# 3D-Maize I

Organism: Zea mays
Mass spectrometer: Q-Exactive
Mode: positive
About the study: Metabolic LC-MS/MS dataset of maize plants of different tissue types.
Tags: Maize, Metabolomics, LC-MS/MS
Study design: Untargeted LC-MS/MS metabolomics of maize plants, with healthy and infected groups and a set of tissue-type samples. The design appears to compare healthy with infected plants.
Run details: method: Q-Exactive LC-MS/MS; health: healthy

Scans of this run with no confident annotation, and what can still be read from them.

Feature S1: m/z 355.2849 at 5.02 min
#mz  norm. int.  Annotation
79.055  15  C6H7+
81.070  55  C6H9+
83.087  13
93.071  15
95.086  52  C7H11+
97.103  13
107.087  13
109.103  43
121.101  21  C9H13+
123.117  27  C9H15+
133.102  16  C10H13+
140.143  17
147.044  100
161.133  16  C12H17+
163.150  13
245.226  34  C18H29+
263.237  31  C18H31O+
337.274  33  C21H37O3+
ID: Ion formula C21H39O4+; adduct and structure open.

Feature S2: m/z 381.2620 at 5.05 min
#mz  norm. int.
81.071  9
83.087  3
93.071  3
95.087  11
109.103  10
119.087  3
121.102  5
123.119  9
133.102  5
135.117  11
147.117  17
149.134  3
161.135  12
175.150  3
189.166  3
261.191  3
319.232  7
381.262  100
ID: Ion formula probably C20H38NaO5+. This ion alone may not settle the call.

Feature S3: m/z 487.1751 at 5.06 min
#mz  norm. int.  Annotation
133.065  8  C9H9O+
137.060  100  C8H9O2+
138.063  11
147.044  19  C9H7O2+
161.060  59  C10H9O2+
162.063  7
199.075  23  C13H11O2+
231.080  20  C17H11O+
248.083  7
259.075  22  C18H11O2+
260.082  24
263.107  17  C18H15O2+
276.078  13  C18H12O3+•
291.101  96  C19H15O3+
292.106  30
323.128  28  C20H19O4+
324.131  7
419.177  9
ID: Ion C29H27O7+, likely [M+H]+ of C29H26O7; structure open.

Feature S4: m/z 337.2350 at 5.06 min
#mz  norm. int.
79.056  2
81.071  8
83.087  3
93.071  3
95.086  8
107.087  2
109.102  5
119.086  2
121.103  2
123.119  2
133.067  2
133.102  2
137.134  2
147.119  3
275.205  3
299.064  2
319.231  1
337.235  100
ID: Ion formula probably C18H34NaO4+. A better scan would help confirm this.

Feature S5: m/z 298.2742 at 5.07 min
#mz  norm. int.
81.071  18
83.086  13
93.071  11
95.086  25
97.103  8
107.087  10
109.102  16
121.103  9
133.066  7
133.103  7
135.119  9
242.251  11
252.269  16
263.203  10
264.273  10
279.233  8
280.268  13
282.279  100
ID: Ion formula C18H36NO2+; adduct and structure open. A better scan would help confirm this.

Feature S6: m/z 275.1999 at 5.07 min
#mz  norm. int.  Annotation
79.055  19  C6H7+
81.071  22  C6H9+
87.045  62  C4H7O2+
93.070  34  C7H9+
95.086  25  C7H11+
105.070  24  C8H9+
107.086  35  C8H11+
119.086  30  C9H11+
121.102  19  C9H13+
131.086  24  C10H11+
133.101  31  C10H13+
135.117  16  C10H15+
145.101  18  C11H13+
147.119  27
159.117  19  C12H15+
172.097  100
257.190  41  C18H25O+
275.200  67  C18H27O2+ (precursor)
ID: Ion formula C18H27O2+; adduct and structure open.

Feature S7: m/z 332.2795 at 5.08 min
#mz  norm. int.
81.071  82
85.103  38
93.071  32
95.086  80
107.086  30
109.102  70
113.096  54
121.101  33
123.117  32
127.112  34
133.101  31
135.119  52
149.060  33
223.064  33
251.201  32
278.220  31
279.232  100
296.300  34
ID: Ion C18H38NO4+, likely [M+NH4]+ of C18H34O4; structure open.

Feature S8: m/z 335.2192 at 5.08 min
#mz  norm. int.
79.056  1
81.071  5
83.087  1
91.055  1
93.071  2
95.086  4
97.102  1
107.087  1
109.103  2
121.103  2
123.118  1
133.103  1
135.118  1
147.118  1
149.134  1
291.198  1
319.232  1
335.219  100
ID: Ion formula C18H32NaO4+; adduct and structure open. This ion alone may not settle the call.

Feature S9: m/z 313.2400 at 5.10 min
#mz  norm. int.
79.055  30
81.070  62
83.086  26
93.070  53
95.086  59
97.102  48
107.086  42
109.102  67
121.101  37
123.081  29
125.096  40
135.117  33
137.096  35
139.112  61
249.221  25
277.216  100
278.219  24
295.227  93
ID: Low-mass fragments fit 135.117 C10H15+, 121.101 C9H13+, 109.102 C8H13+, 107.086 C8H11+, 97.102 C7H13+, 95.086 C7H11+, 93.070 C7H9+, 83.086 C6H11+, 81.070 C6H9+, 79.055 C6H7+.

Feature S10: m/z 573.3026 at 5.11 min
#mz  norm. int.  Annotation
79.056  3
81.070  10  C6H9+
83.086  7  C6H11+
85.102  7  C6H13+
93.071  3
95.086  13  C7H11+
97.102  4  C7H13+
98.985  9  H4O4P+
109.101  7  C8H13+
121.103  3
123.118  4
155.010  27  C3H8O5P+
239.237  4  C16H31O+
313.223  3
313.240  5
313.274  100  C19H37O3+
314.277  26
393.248  3
ID: Probably LPI 16:0, C25H49O12P, as [M+H]+.

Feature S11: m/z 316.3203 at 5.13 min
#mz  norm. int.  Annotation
81.071  3  C6H9+
83.087  3
88.076  7
95.086  4  C7H11+
102.093  2
106.087  7
109.102  4  C8H13+
113.060  23
121.103  2
135.119  2
253.217  8
255.196  4
270.284  2
271.210  2
282.279  11  C18H36NO+
298.310  4  C19H40NO+
300.289  9  C18H38NO2+
316.321  100  C19H42NO2+ (precursor)
ID: Ion formula C19H42NO2+; adduct and structure open.

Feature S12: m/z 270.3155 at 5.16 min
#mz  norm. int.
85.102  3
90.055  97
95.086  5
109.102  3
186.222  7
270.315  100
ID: Ion formula C18H40N+; adduct and structure open. May be an in-source fragment.

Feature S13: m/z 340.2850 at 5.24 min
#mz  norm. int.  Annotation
81.070  27  C6H9+
83.087  15
95.086  35  C7H11+
97.102  14
107.087  15
109.102  31  C8H13+
119.087  13
121.103  20
123.117  22  C9H15+
135.119  13
147.119  12
155.145  14
161.134  15
259.210  16
275.205  20
277.216  100  C18H29O2+
278.220  29
295.232  13
ID: Ion C20H38NO3+, likely [M+NH4]+ of C20H34O3; structure open. A better scan would help confirm this.

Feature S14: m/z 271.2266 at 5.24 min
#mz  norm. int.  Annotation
81.070  28  C6H9+
83.086  24  C6H11+
85.065  11  C5H9O+
90.055  100
95.086  45  C7H11+
97.102  23  C7H13+
109.102  30  C8H13+
111.117  13  C8H15+
121.101  12  C9H13+
123.117  15  C9H15+
135.117  14  C10H15+
137.133  9  C10H17+
161.133  7
186.222  9
207.211  9  C15H27+
217.195  13  C16H25+
235.206  9  C16H27O+
271.227  29  C16H31O3+ (precursor)
ID: Ion C16H31O3+, likely [M+H]+ of C16H30O3; structure open.

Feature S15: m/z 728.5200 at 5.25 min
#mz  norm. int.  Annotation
79.056  9
81.070  40  C6H9+
83.087  9
91.055  8  C7H7+
93.070  14  C7H9+
95.086  37  C7H11+
107.087  8
109.102  18  C8H13+
121.101  11  C9H13+
123.119  12
169.028  11
184.073  19  C5H15NO4P+
263.241  10
277.216  15  C18H29O2+
337.274  11  C21H37O3+
599.503  100  C39H67O4+
600.507  55
601.514  12
ID: Likely CCCCCC=CCC=CCCCCCCCC(=O)OCC(COP(=O)(O)OC)OC(=O)CCCCCCCC=CCC=CCCCCC or a close isomer (C40H71O8P, [M+NH4]+).
Chance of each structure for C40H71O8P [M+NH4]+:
- CCCCCC=CCC=CCCCCCCCC(=O)OCC(COP(=O)(O)OC)OC(=O)CCCCCCCC=CCC=CCCCCC (72%)
- CCC=CCC=CCC=CCCCCCCCCCC(=O)OC(COC(=O)CCCCCCCC=CCCCCCC)COP(=O)(O)OC (3%)
- something else (25%)
